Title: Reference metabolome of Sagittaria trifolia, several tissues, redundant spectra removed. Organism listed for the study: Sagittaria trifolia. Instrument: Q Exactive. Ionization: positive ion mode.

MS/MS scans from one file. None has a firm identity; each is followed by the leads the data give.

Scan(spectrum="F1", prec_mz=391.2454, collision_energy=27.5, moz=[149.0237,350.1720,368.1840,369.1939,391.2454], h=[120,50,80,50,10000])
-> Tentative composition C21H36NaO5+.

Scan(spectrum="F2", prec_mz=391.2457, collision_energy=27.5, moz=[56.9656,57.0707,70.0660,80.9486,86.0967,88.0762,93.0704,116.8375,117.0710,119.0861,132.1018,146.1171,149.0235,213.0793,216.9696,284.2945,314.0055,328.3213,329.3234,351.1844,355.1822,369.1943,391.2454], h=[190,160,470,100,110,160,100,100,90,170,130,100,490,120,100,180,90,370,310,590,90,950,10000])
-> Low-mass fragments fit 132.1018 C6H14NO2+, 119.0861 C9H11+, 93.0704 C7H9+, 88.0762 C4H10NO+, 86.0967 C5H12N+.

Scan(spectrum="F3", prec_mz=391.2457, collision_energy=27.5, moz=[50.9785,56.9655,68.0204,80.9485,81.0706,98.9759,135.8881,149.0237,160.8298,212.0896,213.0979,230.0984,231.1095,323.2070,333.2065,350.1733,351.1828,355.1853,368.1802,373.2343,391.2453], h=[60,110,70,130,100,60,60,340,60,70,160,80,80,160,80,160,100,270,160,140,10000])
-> Fragment formulas: 373.2343 C21H34NaO4+, 149.0237 C8H5O3+, 81.0706 C6H9+. C21H36NaO5+; most likely C21H36O5 as [M+Na]+. No structure assigned.

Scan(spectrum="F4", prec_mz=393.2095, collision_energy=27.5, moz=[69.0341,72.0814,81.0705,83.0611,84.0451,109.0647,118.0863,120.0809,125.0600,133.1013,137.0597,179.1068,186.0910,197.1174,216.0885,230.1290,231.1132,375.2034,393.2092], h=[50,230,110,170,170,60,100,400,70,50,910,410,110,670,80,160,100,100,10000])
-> Low-mass fragments fit 125.0600 C7H9O2+, 120.0809 C8H10N+, 118.0863 C5H12NO2+, 109.0647 C7H9O+, 81.0705 C6H9+.

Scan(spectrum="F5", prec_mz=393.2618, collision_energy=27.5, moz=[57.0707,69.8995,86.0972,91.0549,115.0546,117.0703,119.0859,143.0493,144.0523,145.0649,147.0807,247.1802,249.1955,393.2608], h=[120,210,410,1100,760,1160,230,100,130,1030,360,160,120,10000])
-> Low-mass fragments fit 119.0859 C9H11+, 117.0703 C9H9+, 115.0546 C9H7+, 91.0549 C7H7+.

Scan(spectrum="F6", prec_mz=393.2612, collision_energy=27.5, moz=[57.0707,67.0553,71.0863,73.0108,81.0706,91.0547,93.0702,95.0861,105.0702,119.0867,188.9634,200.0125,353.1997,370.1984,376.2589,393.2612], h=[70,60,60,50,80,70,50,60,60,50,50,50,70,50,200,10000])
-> Low-mass fragments fit 105.0702 C8H9+, 95.0861 C7H11+, 93.0702 C7H9+, 91.0547 C7H7+.

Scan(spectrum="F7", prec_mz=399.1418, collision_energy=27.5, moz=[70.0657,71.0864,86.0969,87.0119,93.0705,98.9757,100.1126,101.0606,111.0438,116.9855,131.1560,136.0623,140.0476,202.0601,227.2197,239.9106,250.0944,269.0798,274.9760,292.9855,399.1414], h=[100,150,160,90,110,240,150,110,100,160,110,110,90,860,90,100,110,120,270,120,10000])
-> Low-mass fragments fit 136.0623 C5H6N5+, 100.1126 C6H14N+, 93.0705 C7H9+, 86.0969 C5H12N+, 70.0657 C4H8N+.

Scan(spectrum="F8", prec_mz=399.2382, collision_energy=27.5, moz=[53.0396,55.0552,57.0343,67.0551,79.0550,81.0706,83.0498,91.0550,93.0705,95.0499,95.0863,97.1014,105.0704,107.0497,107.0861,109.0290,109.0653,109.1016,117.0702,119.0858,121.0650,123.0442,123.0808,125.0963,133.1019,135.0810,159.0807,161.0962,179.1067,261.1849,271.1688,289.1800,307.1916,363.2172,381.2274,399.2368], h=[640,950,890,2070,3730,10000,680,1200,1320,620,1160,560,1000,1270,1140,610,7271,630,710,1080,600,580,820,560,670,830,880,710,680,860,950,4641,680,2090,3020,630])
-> Losses from the precursor: H2O to 381.2274, 2 H2O to 363.2172. C21H35O7+; most likely C21H34O7 as [M+H]+. No structure assigned.

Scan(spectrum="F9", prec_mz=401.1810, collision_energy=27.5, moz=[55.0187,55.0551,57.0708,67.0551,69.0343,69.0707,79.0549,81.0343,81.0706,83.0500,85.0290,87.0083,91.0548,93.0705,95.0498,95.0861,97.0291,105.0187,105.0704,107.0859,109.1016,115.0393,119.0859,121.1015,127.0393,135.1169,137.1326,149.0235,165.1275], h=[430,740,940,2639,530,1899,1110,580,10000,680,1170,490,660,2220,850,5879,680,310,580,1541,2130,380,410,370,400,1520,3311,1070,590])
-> Fragment formulas: 95.0861 C7H11+, 81.0706 C6H9+. C19H29O9+; most likely C19H28O9 as [M+H]+. No structure assigned.

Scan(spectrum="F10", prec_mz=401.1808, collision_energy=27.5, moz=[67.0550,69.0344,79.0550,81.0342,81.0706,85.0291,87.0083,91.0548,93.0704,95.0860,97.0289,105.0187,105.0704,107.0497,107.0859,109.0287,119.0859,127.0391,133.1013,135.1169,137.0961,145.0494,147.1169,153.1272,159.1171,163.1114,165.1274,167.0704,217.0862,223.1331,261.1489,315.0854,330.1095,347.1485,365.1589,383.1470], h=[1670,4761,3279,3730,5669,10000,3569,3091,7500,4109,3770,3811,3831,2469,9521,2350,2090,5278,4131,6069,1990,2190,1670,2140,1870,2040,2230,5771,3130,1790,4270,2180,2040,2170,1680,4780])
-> Losses from the precursor: 2 H2O to 365.1589, 3 H2O to 347.1485. C19H29O9+; most likely C19H28O9 as [M+H]+. No structure assigned.

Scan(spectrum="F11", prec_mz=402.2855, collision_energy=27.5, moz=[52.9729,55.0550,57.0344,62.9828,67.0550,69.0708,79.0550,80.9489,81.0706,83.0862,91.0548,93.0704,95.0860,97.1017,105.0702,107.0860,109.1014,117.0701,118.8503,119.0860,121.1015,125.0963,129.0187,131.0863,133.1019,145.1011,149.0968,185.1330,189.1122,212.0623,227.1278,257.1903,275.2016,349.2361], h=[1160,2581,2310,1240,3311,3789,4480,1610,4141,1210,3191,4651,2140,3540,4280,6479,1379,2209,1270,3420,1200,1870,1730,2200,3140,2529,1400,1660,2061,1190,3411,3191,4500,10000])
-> Composition C21H40NO6+; not identified further.

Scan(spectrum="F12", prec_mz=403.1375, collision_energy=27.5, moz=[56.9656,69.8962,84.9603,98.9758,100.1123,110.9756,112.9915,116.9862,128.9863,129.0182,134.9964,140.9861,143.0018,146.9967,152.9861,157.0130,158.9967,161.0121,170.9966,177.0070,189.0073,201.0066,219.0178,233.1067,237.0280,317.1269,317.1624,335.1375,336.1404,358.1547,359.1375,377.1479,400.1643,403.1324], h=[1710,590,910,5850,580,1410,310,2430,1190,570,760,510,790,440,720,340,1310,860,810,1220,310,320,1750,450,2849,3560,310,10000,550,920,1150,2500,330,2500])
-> Low-mass fragments fit 129.0182 C5H5O4+, 100.1123 C6H14N+.

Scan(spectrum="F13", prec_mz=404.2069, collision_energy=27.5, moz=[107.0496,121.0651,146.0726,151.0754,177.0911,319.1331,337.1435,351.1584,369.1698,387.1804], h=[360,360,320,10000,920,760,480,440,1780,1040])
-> Losses from the precursor: NH3 to 387.1804, H2O + NH3 to 369.1698. Fragment formulas: 387.1804 C22H27O6+, 369.1698 C22H25O5+, 151.0754 C9H11O2+. [M+NH4]+ of C22H26O6; best candidate, uncertain: Arctigenin methyl ether, COc1ccc(CC2COC(=O)C2Cc2ccc(OC)c(OC)c2)cc1OC. Likely class: Furanoid lignans.
Candidates for C22H26O6 [M+NH4]+, with the chance of each: Arctigenin methyl ether, COc1ccc(CC2COC(=O)C2Cc2ccc(OC)c(OC)c2)cc1OC: 64%; CCOc1cc(CC2C(=O)OCC2Cc2ccc(OC)c(OC)c2)ccc1O: 5%; other: 31%

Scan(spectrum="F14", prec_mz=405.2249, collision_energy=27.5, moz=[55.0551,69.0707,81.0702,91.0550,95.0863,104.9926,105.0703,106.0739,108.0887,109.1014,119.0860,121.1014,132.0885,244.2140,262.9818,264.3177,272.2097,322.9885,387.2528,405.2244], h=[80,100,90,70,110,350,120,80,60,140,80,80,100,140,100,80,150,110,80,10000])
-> Low-mass fragments fit 121.1014 C9H13+, 119.0860 C9H11+, 109.1014 C8H13+, 105.0703 C8H9+, 81.0702 C6H9+.

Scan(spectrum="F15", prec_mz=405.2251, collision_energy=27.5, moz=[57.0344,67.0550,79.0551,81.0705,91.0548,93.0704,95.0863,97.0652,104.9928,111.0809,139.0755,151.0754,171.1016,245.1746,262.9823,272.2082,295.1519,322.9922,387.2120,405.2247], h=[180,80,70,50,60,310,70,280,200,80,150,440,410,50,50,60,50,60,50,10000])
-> Main product ions: 171.1016 C9H15O3+, 151.0754 C9H11O2+, 97.0652 C6H9O+, 93.0704 C7H9+. Tentative composition C21H34NaO6+.

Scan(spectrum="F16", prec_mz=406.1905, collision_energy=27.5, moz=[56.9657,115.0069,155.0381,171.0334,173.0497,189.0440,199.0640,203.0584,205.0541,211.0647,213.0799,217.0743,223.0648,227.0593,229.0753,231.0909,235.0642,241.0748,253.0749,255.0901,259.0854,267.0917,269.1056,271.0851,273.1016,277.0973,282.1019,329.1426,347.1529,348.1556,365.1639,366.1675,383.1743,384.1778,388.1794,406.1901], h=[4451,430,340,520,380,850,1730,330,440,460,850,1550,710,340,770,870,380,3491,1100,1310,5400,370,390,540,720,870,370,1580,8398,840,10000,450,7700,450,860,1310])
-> Likely metal adduct ion.
